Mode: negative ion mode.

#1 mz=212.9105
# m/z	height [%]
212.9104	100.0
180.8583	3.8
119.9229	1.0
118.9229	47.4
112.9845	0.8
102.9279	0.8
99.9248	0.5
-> Likely inorganic or metal-containing ion. RT 24.1 min. Energy setting: 21.5.

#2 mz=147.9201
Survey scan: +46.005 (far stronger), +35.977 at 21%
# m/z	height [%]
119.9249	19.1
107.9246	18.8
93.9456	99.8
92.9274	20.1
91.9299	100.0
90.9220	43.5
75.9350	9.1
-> Likely inorganic or metal-containing ion. RT 24.1 min. Energy setting: 21.5.

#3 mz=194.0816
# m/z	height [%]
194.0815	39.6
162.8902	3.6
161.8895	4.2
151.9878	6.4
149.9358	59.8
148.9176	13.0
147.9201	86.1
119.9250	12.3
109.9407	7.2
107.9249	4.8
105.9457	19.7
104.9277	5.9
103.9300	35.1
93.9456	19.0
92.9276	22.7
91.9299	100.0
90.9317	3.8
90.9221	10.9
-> Likely inorganic or metal-containing ion. The spectrum may be mixed. RT 24.1 min. Energy setting: 21.5.

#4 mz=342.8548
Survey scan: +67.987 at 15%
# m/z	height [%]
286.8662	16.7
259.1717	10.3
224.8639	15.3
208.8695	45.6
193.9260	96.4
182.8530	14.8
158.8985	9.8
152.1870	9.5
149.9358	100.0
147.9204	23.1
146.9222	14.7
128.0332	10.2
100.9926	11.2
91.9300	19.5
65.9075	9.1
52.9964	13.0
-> Likely inorganic or metal-containing ion. RT 24.1 min. Energy setting: 21.5.

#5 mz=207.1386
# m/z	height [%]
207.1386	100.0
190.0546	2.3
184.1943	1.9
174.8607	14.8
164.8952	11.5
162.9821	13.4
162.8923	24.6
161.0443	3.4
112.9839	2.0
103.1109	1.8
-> Likely inorganic or metal-containing ion. The spectrum may be mixed. RT 24.1 min. Energy setting: 21.5.

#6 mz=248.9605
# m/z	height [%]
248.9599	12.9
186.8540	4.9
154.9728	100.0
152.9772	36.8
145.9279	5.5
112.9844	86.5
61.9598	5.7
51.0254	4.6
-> Likely inorganic or metal-containing ion. RT 24.1 min. Energy setting: 21.5.

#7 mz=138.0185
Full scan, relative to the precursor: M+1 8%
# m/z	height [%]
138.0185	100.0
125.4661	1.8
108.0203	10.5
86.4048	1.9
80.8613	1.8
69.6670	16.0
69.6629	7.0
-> Likely inorganic or metal-containing ion. A better scan would help confirm this. RT 24.2 min. Energy setting: 21.5.

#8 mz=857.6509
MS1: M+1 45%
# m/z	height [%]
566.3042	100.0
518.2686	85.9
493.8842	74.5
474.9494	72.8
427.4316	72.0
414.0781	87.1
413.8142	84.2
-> Ion formula probably C52H89O9-. A better scan would help confirm this. Much of the strong signal is not assigned to this ion. RT 24.2 min. Energy setting: 21.5.

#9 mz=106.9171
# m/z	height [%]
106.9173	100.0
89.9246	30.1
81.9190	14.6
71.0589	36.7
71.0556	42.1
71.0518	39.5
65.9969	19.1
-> Likely inorganic or metal-containing ion. A better scan would help confirm this. RT 24.2 min. Energy setting: 21.5.

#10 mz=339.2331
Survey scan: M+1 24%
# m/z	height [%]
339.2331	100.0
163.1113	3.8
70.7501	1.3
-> Ion formula C23H31O2-; adduct and structure open. A better scan would help confirm this. RT 24.2 min. Energy setting: 21.5.

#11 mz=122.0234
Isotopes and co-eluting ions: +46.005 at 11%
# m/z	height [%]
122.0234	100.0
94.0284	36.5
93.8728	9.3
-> Likely inorganic or metal-containing ion. A better scan would help confirm this. RT 24.2 min. Energy setting: 21.5.

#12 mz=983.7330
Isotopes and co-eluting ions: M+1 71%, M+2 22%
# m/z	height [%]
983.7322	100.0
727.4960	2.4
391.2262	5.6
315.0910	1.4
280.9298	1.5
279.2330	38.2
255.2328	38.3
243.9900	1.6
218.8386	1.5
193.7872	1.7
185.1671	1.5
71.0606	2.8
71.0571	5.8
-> Ion C56H104O11P-, likely [M-H]- of C56H105O11P; structure open. Likely class: Glycerophospholipids. RT 24.2 min. Energy setting: 21.5.
Peaks: 255.2328 C16H31O2-; 279.2330 C18H31O2-; 391.2262 C19H36O6P-; 983.7322 C56H104O11P- (precursor)
Ranked candidates for C56H105O11P [M-H]-: CCCCCC=CCC=CCCCCCCCC(=O)OC(COC(=O)CCCCCCCCCCCCCCC)COP(=O)(O)OCC(CO)OC(=O)CCCCCCCCCCCCCCC (0.11); CCCCCC=CCC=CCCCCCCCC(=O)OCC(COP(=O)(O)OCC(CO)OC(=O)CCCCCCCCCCCCCCC)OC(=O)CCCCCCCCCCCCCCC (0.09); CCCCCC=CCC=CCCCCCCCC(=O)OC(COC(=O)CCCCCCCCCCCCCCC)COP(=O)(O)OCC(O)COC(=O)CCCCCCCCCCCCCCC (in silico) (0.07); CCCCCC=CCC=CCCCCCCCC(=O)OC(COC(=O)CCCCCCCCCCCCC)COP(=O)(O)OCC(CO)OC(=O)CCCCCCCCCCCCCCCCC (0.03); not listed (0.70)

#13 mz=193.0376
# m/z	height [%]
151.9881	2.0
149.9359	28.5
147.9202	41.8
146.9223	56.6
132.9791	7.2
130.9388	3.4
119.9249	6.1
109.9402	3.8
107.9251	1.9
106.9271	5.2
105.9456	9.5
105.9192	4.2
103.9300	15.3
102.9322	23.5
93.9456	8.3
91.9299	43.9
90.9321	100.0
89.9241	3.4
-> Likely inorganic or metal-containing ion. The spectrum may be mixed. RT 24.3 min. Energy setting: 21.5.

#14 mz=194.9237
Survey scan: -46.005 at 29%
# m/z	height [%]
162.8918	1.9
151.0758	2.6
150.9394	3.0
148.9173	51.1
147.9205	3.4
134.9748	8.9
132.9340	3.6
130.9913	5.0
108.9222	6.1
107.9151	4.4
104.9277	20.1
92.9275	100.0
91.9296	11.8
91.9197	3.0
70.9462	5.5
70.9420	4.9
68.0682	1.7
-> Likely inorganic or metal-containing ion. RT 24.3 min. Energy setting: 21.5.

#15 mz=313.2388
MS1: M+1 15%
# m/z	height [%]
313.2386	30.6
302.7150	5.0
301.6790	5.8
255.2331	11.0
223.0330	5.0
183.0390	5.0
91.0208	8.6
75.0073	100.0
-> Ion C18H33O4-, likely [M-H]- of C18H34O4; structure open. RT 24.3 min. Energy setting: 21.5.

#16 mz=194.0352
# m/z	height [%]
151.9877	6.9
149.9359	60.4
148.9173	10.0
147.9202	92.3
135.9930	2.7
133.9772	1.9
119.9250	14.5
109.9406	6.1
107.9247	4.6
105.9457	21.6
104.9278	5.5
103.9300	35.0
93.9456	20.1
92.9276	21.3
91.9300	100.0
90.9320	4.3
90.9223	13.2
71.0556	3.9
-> Likely inorganic or metal-containing ion. The spectrum may be mixed. RT 24.3 min. Energy setting: 21.5.

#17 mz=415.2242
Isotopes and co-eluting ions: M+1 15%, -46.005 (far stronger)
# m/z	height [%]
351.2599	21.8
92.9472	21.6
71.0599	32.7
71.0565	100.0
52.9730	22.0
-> Ion formula probably C21H36O6P-. May be an in-source fragment. Much of the strong signal is not assigned to this ion. RT 24.3 min. Energy setting: 21.5.

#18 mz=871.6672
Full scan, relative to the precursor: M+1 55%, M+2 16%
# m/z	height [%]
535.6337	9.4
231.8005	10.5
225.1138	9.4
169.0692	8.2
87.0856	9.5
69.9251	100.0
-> Ion formula probably C53H91O9-. A better scan would help confirm this. Much of the strong signal is not assigned to this ion. RT 24.3 min. Energy setting: 21.5.

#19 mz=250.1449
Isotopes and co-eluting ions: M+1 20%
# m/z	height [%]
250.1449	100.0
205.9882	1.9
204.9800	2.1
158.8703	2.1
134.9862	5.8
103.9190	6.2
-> Likely inorganic or metal-containing ion. A better scan would help confirm this. RT 24.3 min. Energy setting: 21.5.

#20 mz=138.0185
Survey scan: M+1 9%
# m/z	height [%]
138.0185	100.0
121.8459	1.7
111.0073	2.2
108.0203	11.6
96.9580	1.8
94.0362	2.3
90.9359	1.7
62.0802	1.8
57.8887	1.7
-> Likely inorganic or metal-containing ion. A better scan would help confirm this. RT 24.4 min. Energy setting: 21.5.

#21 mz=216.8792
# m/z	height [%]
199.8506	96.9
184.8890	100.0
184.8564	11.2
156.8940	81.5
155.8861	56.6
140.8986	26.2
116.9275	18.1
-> Likely inorganic or metal-containing ion. The spectrum may be mixed. RT 24.4 min. Energy setting: 21.5.

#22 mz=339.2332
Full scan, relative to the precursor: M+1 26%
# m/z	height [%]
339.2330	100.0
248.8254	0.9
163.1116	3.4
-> Likely 2,2`-Methylenebis(6-tert-butyl-p-cresol), Cc1cc(Cc2cc(C)cc(C(C)(C)C)c2O)c(O)c(C(C)(C)C)c1 (C23H32O2, [M-H]-). RT 24.4 min. Energy setting: 21.5.

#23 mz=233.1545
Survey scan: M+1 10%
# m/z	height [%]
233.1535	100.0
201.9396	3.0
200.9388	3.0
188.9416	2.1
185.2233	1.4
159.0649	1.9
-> Likely inorganic or metal-containing ion. A better scan would help confirm this. RT 24.4 min. Energy setting: 21.5.

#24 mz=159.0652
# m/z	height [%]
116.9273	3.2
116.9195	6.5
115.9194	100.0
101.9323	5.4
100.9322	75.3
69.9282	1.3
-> Likely inorganic or metal-containing ion. The spectrum may be mixed. RT 24.4 min. Energy setting: 21.5.

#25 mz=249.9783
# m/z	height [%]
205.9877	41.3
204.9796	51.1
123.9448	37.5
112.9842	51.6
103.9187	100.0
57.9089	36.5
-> Likely inorganic or metal-containing ion. The spectrum may be mixed. RT 24.4 min. Energy setting: 21.5.

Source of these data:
Source: Solanum lycopersicum
Instrument: Thermo Q Exactive Plus Orbitrap
Study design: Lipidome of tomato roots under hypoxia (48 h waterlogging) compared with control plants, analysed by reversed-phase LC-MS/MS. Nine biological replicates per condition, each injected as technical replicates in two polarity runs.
Run details: extract: isopropanol/chloroform/methanol lipid extraction; material: roots; strain: Moneymaker; method: C30 reversed phase, negative mode; treatment: control (no waterlogging)
Dataset: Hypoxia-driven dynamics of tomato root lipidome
